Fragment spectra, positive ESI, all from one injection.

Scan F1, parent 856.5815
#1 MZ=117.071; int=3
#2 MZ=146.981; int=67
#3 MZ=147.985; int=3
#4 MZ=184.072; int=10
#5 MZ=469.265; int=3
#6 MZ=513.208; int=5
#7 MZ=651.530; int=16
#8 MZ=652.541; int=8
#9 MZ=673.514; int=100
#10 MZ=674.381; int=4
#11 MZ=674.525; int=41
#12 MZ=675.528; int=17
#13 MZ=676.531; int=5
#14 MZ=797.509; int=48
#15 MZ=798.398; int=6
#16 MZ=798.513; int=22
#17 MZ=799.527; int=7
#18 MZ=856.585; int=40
Tentatively the lipid PC 40:6 (C48H84NO8P, [M+Na]+). Elutes at 8.1 min.
Assigned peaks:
m/z 856.585 C48H84NNaO8P+ precursor
m/z 799.527 C45H77NaO8P+ (C3H7N lost)
m/z 797.509 C45H75NaO8P+ (C3H9N lost)

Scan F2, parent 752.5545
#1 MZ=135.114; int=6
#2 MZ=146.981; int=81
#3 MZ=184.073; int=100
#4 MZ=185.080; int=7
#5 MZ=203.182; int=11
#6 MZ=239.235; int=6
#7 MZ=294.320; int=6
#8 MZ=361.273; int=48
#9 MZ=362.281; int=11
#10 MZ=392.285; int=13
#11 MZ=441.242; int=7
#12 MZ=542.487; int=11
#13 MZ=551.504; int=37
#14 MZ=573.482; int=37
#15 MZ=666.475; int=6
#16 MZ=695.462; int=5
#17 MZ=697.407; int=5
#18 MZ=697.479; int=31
Tentative composition C43H79NO7P+. This scan alone may not settle the call. Elutes at 8.6 min.
Assigned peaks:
m/z 573.482 C37H65O4+
m/z 441.242 C23H38O6P+
m/z 361.273 C23H37O3+
m/z 239.235 C16H31O+
m/z 185.080 C9H13O4+
m/z 184.073 C5H15NO4P+

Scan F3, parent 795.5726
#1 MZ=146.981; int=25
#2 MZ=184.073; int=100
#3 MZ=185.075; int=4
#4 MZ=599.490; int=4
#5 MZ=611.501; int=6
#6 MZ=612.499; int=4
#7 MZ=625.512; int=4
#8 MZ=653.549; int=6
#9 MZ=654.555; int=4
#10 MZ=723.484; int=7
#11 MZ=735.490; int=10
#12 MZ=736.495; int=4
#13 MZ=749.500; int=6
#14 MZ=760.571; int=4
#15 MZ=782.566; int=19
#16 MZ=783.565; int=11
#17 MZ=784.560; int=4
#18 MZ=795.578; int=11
Tentative composition C45H81NO8P+. Elutes at 8.7 min.

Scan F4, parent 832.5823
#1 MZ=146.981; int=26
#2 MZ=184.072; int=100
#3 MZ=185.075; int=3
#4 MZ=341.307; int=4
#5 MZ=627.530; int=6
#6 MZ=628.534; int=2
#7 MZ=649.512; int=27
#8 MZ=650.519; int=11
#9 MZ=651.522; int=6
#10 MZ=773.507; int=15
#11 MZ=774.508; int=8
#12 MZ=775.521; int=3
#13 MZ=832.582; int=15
Tentative composition C46H84NNaO8P+. Elutes at 8.8 min.
Assigned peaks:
m/z 832.582 C46H84NNaO8P+ precursor
m/z 774.508 C42H74NNaO8P+ (C4H10 lost)
m/z 773.507 C43H75NaO8P+ (C3H9N lost)
m/z 650.519 C37H74NNaO4P+

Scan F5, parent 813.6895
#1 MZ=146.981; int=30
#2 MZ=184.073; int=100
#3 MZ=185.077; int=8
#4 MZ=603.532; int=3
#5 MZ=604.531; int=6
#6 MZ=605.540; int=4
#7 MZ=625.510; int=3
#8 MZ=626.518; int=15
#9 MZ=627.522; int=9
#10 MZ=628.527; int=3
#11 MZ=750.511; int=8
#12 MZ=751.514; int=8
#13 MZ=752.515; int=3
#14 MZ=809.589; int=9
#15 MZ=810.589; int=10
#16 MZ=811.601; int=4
Tentatively the lipid SM 42:2;O2 (C47H93N2O6P, [M+H]+). This scan alone may not settle the call. Elutes at 9.0 min.
Assigned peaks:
m/z 627.522 C36H72N2O4P+
m/z 184.073 C5H15NO4P+

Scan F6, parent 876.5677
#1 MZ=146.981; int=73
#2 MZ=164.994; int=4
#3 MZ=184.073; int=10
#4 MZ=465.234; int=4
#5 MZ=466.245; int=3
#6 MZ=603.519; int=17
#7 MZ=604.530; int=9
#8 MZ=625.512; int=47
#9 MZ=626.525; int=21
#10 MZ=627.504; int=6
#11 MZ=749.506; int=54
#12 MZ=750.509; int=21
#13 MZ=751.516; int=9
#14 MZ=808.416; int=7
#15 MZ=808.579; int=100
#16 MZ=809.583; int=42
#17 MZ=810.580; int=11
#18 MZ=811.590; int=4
Tentative composition C47H84NNaO10P+. This ion alone may not settle the call. Elutes at 9.1 min.

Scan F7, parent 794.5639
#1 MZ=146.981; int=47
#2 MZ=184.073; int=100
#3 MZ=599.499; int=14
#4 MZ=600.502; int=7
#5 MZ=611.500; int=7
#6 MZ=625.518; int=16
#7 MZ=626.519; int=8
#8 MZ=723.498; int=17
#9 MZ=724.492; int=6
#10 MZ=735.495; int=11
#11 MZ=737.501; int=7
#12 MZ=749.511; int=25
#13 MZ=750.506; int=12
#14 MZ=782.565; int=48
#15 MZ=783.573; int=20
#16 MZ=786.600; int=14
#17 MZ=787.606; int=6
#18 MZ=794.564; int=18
Tentative composition C45H81NO8P+. Elutes at 9.1 min.
Assigned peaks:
m/z 794.564 C45H81NO8P+ precursor
m/z 750.506 C42H73NO8P+ (C3H8 lost)
m/z 749.511 C43H74O8P+ (C2H7N lost)
m/z 735.495 C42H72O8P+ (C3H9N lost)
m/z 724.492 C40H71NO8P+ (C5H10 lost)
m/z 723.498 C41H72O8P+ (C4H9N lost)
m/z 599.499 C39H67O4+
m/z 184.073 C5H15NO4P+

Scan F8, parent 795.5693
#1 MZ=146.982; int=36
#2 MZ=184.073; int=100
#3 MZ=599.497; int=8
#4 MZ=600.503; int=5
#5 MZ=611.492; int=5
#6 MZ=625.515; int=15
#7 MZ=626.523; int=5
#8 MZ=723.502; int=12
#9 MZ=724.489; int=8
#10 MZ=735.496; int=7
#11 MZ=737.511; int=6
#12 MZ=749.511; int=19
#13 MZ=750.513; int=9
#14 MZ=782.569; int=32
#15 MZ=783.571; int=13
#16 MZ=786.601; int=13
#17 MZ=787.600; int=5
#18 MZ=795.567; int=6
Tentative composition C45H81NO8P+. Elutes at 9.2 min.

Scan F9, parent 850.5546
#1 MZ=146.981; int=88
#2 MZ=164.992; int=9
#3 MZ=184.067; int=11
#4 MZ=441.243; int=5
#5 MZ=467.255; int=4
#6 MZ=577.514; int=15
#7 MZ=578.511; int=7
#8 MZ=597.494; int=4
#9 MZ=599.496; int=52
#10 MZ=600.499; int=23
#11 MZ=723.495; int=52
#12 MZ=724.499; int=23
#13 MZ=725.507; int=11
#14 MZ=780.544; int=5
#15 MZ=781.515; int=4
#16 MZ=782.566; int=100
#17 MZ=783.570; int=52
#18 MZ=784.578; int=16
Tentative composition C45H82NNaO10P+. This ion alone may not settle the call. Elutes at 9.2 min.
Assigned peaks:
m/z 780.544 C42H80NNaO8P+ (C3H2O2 lost)
m/z 164.992 C2H7NaO5P+

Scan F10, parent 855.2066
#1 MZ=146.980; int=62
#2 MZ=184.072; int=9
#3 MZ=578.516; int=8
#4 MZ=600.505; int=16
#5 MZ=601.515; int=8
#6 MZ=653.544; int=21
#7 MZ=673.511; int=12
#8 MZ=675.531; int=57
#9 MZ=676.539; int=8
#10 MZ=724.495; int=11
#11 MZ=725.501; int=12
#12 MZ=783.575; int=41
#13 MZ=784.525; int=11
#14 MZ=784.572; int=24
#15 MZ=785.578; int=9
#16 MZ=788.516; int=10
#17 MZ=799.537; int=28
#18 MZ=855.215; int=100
Tentative composition C42H40NaO18+. This scan alone may not settle the call. Much of the strong signal is not assigned to this ion. Elutes at 9.4 min.

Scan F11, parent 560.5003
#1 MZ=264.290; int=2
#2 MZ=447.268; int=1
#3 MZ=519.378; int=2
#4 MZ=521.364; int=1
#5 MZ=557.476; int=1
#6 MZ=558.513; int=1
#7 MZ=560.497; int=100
Tentative composition C36H66NO3+. This scan alone may not settle the call. Elutes at 9.4 min.

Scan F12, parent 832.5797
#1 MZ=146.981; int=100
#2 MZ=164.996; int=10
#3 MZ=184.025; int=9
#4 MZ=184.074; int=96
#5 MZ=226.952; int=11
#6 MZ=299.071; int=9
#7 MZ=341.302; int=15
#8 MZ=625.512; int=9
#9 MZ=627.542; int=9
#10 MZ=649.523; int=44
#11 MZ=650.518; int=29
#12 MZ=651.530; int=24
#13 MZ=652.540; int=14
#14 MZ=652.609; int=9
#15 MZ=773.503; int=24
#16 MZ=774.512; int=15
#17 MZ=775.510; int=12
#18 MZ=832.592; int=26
Tentative composition C46H84NNaO8P+. Likely class: Glycerophospholipids. Elutes at 9.4 min.
Assigned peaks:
m/z 773.503 C43H75NaO8P+ (C3H9N lost)
m/z 341.302 C21H41O3+
m/z 184.074 C12H10NO+
m/z 184.025 C7H6NO5+

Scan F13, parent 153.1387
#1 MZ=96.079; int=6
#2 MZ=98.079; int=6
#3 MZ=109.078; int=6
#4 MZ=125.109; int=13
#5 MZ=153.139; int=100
Tentative composition C9H17N2+. This scan alone may not settle the call. Elutes at 9.4 min.

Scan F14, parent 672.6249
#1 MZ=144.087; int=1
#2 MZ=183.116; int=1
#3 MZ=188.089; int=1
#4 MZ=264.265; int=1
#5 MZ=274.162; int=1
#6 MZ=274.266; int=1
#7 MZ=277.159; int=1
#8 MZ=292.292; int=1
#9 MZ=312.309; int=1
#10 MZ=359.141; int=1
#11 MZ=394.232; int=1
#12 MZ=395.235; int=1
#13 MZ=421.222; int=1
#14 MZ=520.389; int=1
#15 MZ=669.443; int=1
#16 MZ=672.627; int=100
Ion formula C42H83NNaO3+; adduct and structure open. This ion alone may not settle the call. Elutes at 9.5 min.

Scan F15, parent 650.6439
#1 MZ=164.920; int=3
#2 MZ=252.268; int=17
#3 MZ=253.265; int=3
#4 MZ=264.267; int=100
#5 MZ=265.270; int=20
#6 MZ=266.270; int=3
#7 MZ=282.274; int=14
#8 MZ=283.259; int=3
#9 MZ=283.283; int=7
Tentatively the lipid Cer 42:1;O2 (C42H83NO3, [M+H]+). Elutes at 9.6 min.
Assigned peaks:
m/z 264.267 C18H34N+
m/z 252.268 C17H34N+

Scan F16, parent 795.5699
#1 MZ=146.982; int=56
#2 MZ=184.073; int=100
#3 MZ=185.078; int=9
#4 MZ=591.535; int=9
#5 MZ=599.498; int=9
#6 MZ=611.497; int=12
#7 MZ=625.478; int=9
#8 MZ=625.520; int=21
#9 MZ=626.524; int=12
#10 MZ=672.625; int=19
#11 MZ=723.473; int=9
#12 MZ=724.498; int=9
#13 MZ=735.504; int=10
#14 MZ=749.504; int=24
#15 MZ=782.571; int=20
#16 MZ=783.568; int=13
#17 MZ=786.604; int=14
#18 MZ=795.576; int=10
Tentative composition C45H81NO8P+. The selected precursor is its M+1 isotope peak. Elutes at 9.7 min.

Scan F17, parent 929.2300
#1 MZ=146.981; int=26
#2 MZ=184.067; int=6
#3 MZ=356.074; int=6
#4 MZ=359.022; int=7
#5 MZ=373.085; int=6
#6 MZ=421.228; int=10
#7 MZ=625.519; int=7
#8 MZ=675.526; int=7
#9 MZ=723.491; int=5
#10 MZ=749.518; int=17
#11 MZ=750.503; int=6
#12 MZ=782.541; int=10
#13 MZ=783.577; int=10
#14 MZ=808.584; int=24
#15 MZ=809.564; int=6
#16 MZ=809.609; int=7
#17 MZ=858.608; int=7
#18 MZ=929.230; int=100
Reads as siloxane background ion. This scan alone may not settle the call. Elutes at 9.8 min.

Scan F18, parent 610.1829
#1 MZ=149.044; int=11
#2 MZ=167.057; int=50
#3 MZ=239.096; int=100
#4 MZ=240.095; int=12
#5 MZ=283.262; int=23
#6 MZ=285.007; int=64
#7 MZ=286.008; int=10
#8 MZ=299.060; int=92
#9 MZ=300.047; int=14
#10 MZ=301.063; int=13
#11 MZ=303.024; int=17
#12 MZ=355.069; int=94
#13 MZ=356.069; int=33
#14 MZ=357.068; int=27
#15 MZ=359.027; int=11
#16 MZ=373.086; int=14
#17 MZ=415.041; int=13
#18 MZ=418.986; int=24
Reads as siloxane background ion. This scan alone may not settle the call. Elutes at 9.8 min.

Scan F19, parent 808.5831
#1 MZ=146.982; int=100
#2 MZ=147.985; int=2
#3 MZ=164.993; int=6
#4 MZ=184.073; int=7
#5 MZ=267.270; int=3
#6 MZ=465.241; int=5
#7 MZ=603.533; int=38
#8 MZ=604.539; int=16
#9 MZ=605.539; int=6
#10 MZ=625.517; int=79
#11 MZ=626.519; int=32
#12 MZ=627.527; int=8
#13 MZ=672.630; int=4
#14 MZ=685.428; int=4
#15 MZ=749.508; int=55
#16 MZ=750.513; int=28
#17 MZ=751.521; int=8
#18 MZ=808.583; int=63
Ion formula C44H84NNaO8P+; adduct and structure open. Likely class: Glycerophospholipids. Elutes at 9.9 min.
Assigned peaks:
m/z 808.583 C44H84NNaO8P+ precursor
m/z 751.521 C41H77NaO8P+ (C3H7N lost)
m/z 749.508 C41H75NaO8P+ (C3H9N lost)

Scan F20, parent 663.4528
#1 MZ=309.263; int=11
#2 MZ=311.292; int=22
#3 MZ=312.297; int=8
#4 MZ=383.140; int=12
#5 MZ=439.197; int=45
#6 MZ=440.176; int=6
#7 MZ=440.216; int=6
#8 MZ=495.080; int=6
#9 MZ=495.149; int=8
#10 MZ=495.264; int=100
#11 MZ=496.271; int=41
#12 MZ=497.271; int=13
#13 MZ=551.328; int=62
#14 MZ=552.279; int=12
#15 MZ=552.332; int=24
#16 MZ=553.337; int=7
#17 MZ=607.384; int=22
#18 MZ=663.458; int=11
Likely Tris(2,4-di-tert-butylphenyl)phosphate, CC(C)(C)c1ccc(OP(=O)(Oc2ccc(C(C)(C)C)cc2C(C)(C)C)Oc2ccc(C(C)(C)C)cc2C(C)(C)C)c(C(C)(C)C)c1 (C42H63O4P, [M+H]+). Likely class: Organic phosphoric acids and derivatives. Elutes at 9.9 min.
Assigned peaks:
m/z 663.458 C42H64O4P+ precursor
m/z 607.384 C38H56O4P+ (C4H8 lost)
m/z 551.328 C34H48O4P+
m/z 495.264 C30H40O4P+
m/z 383.140 C22H24O4P+
Structure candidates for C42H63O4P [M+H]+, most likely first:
Tris(2,4-di-tert-butylphenyl)phosphate, CC(C)(C)c1ccc(OP(=O)(Oc2ccc(C(C)(C)C)cc2C(C)(C)C)Oc2ccc(C(C)(C)C)cc2C(C)(C)C)c(C(C)(C)C)c1: 0.80
other: 0.20

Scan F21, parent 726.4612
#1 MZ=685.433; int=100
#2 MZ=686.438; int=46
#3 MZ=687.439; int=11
Candidate ion formulas, none certain: C35H68NO14+ 0.15. Elutes at 9.9 min.

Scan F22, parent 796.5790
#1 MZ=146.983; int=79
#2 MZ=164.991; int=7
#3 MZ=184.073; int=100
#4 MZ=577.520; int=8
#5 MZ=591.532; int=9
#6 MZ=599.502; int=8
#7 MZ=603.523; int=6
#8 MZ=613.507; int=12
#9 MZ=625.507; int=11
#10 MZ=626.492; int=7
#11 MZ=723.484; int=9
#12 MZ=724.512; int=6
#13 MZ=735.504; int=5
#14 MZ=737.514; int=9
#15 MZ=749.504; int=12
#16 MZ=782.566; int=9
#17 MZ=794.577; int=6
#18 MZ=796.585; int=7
Ion C45H83NO8P+, likely [M+H]+ of C45H82NO8P; structure open. Likely class: Glycerophospholipids. Elutes at 10.0 min.
Assigned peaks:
m/z 796.585 C45H83NO8P+ precursor
m/z 782.566 C44H81NO8P+ (CH2 lost)
m/z 737.514 C42H74O8P+ (C3H9N lost)
m/z 599.502 C39H67O4+
m/z 591.532 C38H71O4+
m/z 184.073 C5H15NO4P+

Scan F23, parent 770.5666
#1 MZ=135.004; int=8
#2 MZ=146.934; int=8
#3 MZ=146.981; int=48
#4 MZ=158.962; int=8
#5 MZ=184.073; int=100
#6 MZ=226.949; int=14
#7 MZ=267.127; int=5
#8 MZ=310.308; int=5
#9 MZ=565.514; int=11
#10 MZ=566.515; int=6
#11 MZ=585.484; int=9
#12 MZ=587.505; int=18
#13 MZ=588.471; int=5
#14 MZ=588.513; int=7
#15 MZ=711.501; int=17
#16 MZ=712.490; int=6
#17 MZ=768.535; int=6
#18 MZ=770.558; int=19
Tentative composition C43H81NO8P+. Elutes at 10.1 min.
Assigned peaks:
m/z 770.558 C43H81NO8P+ precursor
m/z 712.490 C39H71NO8P+ (C4H10 lost)
m/z 585.484 C38H65O4+
m/z 566.515 C35H68NO4+
m/z 565.514 C36H69O4+
m/z 310.308 C20H40NO+
m/z 184.073 C5H15NO4P+

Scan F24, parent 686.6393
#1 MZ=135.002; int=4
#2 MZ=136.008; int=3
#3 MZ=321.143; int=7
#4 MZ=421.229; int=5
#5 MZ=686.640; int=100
Tentative composition C43H85NNaO3+. This ion alone may not settle the call. Elutes at 10.2 min.

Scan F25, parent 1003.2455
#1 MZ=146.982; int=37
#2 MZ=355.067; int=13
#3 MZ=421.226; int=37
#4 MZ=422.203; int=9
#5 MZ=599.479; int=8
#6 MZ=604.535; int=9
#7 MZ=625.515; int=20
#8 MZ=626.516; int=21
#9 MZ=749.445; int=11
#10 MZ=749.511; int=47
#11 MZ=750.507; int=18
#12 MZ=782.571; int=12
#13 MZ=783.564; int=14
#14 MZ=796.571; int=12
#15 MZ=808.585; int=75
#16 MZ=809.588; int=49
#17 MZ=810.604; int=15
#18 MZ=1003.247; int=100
Reads as siloxane background ion. This scan alone may not settle the call. Elutes at 10.3 min.

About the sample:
Source given for the study: animalia
Mass spectrometer: maXis
Preparation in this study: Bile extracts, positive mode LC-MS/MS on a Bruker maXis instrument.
Material: bile
Method: positive mode LC-MS/MS, maXis
Data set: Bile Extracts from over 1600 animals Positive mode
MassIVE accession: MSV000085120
